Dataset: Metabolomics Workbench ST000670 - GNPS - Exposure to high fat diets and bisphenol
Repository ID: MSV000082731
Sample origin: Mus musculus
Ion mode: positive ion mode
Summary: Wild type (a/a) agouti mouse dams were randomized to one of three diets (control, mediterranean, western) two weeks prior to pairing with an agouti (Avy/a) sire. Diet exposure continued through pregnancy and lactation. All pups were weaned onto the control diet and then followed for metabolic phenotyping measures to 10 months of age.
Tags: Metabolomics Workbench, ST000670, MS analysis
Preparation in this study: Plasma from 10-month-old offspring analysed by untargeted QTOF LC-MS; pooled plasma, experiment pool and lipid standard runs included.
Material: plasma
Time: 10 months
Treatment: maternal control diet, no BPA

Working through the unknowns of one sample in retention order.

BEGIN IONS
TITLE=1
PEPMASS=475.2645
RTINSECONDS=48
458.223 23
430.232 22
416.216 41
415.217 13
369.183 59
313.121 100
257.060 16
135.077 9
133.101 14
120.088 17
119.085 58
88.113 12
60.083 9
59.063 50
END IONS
Low-mass fragments fit 133.101 C10H13+, 119.085 C9H11+.

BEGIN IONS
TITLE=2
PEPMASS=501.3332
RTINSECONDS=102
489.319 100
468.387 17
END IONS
Best ion formula, uncertain: C25H51NaO6P+. This ion alone may not settle the call. Some main peaks are unassigned, so the spectrum may be mixed.

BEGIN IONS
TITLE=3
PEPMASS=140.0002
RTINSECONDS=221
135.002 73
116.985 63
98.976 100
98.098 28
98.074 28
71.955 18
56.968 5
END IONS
Likely inorganic or metal-containing ion. (p = 0.80)

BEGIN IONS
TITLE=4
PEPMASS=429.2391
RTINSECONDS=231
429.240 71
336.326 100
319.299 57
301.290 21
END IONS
Best ion formula, uncertain: C22H38O6P+. May be an in-source fragment. Some main peaks are unassigned, so the spectrum may be mixed.

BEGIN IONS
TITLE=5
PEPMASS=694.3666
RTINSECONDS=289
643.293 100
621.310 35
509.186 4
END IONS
Formula candidates: C32H56NO15+ (48% of fragment height).

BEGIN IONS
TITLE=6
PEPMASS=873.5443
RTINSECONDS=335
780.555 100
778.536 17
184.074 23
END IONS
Best ion formula, uncertain: C46H82O13P+. This ion alone may not settle the call.

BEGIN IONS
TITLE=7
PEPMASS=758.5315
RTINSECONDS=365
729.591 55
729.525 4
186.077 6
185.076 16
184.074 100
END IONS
Best ion formula, uncertain: C41H77NO9P+. Class: Glycerophospholipids. (p = 0.85)

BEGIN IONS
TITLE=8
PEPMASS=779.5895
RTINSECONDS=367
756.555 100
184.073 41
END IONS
Best ion formula, uncertain: C41H84N2O9P+. Some main peaks are unassigned, so the spectrum may be mixed.
